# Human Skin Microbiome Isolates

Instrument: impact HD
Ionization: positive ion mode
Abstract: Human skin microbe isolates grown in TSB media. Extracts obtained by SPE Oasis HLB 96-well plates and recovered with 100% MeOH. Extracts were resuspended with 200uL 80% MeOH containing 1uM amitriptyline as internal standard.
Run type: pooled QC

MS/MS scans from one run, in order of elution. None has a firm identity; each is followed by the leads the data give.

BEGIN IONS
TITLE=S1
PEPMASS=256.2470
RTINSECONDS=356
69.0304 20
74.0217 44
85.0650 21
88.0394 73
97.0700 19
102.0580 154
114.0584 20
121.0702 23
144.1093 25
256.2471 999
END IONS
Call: No annotation.

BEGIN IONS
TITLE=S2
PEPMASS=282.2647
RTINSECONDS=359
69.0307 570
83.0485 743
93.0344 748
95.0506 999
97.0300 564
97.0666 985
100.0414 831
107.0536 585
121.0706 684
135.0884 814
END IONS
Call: Not annotated.

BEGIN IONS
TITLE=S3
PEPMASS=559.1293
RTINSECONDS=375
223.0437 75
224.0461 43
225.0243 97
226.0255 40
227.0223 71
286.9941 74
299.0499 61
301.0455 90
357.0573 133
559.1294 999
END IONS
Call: Best ion formula, uncertain: C26H25ClN6NaO3S+. A better scan would help confirm this.
Assigned peaks: 559.1294: C26H25ClN6NaO3S+ precursor; 286.9941: C10H5ClN4NaO3+; 225.0243: C10H10ClN2S+
Structure candidates for C26H25ClN6O3S [M+Na]+, most likely first: N#CCCN(C1CCCC1)S(=O)(=O)c1ccc(Nc2ncc3c(n2)-c2ccc(Cl)cc2NC(=O)C3)cc1, p=8%; [C-]#[N+]CCN(C1CCCC1)S(=O)(=O)c1ccc(Nc2ncc3c(n2)-c2ccc(Cl)cc2NC(=O)C3)cc1, p=3%; something else, p=89%
